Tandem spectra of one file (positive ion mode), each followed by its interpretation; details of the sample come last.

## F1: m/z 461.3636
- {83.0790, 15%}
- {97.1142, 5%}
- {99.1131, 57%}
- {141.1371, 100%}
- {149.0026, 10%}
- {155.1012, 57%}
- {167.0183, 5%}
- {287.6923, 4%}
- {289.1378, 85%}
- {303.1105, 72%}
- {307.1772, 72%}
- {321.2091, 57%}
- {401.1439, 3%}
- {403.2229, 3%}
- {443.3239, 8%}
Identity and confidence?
Best ion formula, uncertain: C29H49O4+. This scan alone may not settle the call. Much of the strong signal is not assigned to this ion. Elutes at 15.8 min.

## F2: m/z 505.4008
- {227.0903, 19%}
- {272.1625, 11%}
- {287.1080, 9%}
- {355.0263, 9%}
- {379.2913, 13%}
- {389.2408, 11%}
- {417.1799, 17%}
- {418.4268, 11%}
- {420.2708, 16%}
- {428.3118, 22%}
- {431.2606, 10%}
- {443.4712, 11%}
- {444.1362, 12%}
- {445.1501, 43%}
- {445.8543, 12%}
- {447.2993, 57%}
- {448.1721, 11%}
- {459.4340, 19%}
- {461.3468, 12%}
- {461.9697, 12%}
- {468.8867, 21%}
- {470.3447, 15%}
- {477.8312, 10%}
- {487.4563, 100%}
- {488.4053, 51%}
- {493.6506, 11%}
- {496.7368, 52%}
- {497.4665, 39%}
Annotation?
Best ion formula, uncertain: C30H53N2O4+. This scan alone may not settle the call. Elutes at 15.8 min.

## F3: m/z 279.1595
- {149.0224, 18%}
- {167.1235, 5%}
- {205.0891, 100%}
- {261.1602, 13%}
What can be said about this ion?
Best ion formula, uncertain: C16H23O4+. Much of the strong signal is not assigned to this ion. Elutes at 15.9 min.

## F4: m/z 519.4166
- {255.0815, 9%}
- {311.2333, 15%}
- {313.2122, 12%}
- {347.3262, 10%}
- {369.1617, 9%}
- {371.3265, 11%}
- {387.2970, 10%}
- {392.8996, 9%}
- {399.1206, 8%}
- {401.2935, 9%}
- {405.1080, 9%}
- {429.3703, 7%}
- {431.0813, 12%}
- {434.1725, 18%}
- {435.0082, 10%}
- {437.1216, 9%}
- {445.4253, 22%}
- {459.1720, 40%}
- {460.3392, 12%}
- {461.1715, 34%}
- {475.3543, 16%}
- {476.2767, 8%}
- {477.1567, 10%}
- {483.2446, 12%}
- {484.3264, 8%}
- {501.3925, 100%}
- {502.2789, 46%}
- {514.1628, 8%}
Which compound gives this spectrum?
Best ion formula, uncertain: C31H55N2O4+. This scan alone may not settle the call. Elutes at 15.9 min.

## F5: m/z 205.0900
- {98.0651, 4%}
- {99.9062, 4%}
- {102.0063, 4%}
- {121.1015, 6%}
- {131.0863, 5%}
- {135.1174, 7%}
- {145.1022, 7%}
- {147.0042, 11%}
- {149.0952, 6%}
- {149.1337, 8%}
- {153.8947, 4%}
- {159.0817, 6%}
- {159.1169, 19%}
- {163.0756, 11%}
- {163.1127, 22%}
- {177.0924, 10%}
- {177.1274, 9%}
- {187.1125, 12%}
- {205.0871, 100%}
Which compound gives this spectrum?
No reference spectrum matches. No formula scored well. Elutes at 15.9 min.

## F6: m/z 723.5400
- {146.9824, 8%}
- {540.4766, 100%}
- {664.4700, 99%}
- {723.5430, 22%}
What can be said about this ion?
A weak lead: SM 34:2;O2, C39H77N2O6P, [M+Na]+. Confidence 0.55. Elutes at 16.1 min.
Assigned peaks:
723.5430 C39H77N2NaO6P+ (precursor)
664.4700 C36H68NNaO6P+ (C3H9N lost)
146.9824 C2H5NaO4P+

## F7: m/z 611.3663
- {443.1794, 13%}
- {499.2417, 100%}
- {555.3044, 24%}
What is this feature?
Best ion formula, uncertain: C40H52O3P+. Confidence 0.66. Elutes at 16.2 min.
Candidates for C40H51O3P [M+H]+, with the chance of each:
CC(C)(C)c1ccc(OP(Oc2ccc(-c3ccccc3)cc2)Oc2ccc(C(C)(C)C)cc2C(C)(C)C)c(C(C)(C)C)c1 (in silico), p=10%
something else, p=90%
Assigned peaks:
555.3044 C36H44O3P+ (C4H8 lost)
499.2417 C32H36O3P+
443.1794 C28H28O3P+

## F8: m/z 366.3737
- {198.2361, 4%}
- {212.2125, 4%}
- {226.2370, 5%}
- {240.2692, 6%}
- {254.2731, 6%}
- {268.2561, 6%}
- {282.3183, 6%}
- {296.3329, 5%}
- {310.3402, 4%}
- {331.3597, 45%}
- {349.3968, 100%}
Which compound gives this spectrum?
Best ion formula, uncertain: C24H48NO+. This scan alone may not settle the call. Much of the strong signal is not assigned to this ion. Elutes at 16.2 min.

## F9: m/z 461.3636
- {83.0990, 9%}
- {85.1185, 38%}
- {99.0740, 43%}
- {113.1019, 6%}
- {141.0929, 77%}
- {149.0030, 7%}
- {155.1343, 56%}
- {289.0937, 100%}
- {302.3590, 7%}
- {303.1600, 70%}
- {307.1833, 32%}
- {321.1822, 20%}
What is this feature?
Composition C29H49O4+; not identified further. This scan alone may not settle the call. Much of the strong signal is not assigned to this ion. Elutes at 16.2 min.

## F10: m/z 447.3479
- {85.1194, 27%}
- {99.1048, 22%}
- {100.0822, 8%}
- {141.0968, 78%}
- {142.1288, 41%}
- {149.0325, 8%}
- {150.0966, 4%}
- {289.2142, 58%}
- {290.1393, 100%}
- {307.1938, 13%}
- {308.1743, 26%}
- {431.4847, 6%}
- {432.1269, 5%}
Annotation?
Best ion formula, uncertain: C28H47O4+. This scan alone may not settle the call. Much of the strong signal is not assigned to this ion. Elutes at 16.3 min.

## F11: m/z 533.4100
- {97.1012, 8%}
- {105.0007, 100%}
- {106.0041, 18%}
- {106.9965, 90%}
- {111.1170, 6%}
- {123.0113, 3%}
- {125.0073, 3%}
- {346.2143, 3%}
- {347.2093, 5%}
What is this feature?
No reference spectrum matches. No formula scored well. By mass alone: 111.1170 C8H15+, 97.1012 C7H13+. Elutes at 16.3 min.

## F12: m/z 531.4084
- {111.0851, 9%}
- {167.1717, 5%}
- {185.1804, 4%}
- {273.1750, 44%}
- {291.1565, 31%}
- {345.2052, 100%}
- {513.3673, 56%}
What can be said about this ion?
Best ion formula, uncertain: C30H59O5S+. This scan alone may not settle the call. Much of the strong signal is not assigned to this ion. Elutes at 16.4 min.

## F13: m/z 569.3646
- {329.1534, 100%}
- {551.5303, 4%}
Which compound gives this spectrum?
Best ion formula, uncertain: C30H58KO5S+. This ion alone may not settle the call. Elutes at 16.5 min.

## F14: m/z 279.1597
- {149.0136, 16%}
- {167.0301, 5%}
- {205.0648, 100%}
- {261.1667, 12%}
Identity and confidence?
Composition C16H23O4+; not identified further. This scan alone may not settle the call. Much of the strong signal is not assigned to this ion. Elutes at 16.6 min.

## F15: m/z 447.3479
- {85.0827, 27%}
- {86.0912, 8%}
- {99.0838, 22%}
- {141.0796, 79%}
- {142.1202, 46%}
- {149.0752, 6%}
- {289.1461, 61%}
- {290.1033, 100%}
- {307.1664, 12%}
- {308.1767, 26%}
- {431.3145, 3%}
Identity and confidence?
Best ion formula, uncertain: C28H47O4+. Much of the strong signal is not assigned to this ion. Elutes at 16.7 min.

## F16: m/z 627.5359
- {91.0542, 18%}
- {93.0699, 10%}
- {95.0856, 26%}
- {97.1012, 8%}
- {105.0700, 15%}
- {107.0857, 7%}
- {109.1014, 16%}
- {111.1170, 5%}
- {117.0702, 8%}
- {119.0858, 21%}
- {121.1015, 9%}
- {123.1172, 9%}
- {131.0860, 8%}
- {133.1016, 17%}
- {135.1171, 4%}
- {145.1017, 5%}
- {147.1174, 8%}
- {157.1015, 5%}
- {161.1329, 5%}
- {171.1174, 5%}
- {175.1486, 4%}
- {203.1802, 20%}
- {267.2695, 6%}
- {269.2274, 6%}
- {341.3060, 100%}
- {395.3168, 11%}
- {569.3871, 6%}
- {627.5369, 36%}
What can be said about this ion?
Best ion formula, uncertain: C41H71O4+. Elutes at 16.7 min.
Assigned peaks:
627.5369 C41H71O4+ (precursor)
395.3168 C24H43O4+
341.3060 C21H41O3+
269.2274 C20H29+
267.2695 C18H35O+
203.1802 C15H23+
171.1174 C13H15+
161.1329 C12H17+
157.1015 C12H13+
147.1174 C11H15+
145.1017 C11H13+
133.1016 C10H13+
131.0860 C10H11+
123.1172 C9H15+
121.1015 C9H13+
119.0858 C9H11+
117.0702 C9H9+
111.1170 C8H15+
109.1014 C8H13+
107.0857 C8H11+
105.0700 C8H9+
97.1012 C7H13+
95.0856 C7H11+
93.0699 C7H9+
91.0542 C7H7+

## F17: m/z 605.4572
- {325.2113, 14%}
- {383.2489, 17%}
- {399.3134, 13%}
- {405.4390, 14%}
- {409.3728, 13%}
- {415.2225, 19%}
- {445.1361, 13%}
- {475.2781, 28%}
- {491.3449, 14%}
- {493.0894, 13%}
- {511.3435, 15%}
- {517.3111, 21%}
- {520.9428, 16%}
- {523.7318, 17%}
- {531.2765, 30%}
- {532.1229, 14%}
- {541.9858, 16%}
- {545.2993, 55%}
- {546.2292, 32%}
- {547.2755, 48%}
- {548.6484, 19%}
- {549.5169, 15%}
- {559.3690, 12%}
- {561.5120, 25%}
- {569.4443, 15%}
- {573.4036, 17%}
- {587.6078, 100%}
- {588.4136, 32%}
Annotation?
Best ion formula, uncertain: C40H61O4+. This scan alone may not settle the call. Elutes at 16.8 min.

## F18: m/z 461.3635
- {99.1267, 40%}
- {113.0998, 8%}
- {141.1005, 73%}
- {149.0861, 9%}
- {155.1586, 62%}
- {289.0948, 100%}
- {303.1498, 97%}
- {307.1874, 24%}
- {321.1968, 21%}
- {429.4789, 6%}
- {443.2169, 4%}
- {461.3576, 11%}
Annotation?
Best ion formula, uncertain: C29H49O4+. This scan alone may not settle the call. Much of the strong signal is not assigned to this ion. Elutes at 16.8 min.

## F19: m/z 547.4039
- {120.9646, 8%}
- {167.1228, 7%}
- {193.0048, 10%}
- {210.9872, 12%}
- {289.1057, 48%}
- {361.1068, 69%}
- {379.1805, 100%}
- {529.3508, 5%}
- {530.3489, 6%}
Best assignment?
Best ion formula, uncertain: C30H59O6S+. This scan alone may not settle the call. Much of the strong signal is not assigned to this ion. Elutes at 16.8 min.

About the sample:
Organism: Homo sapiens
Mass spectrometer: LTQ Velos ETD
Run details: method: LC-MS/MS lipidomics, positive mode; clinical group: reference population, no known metabolic disease; material: cerebrospinal fluid
Study: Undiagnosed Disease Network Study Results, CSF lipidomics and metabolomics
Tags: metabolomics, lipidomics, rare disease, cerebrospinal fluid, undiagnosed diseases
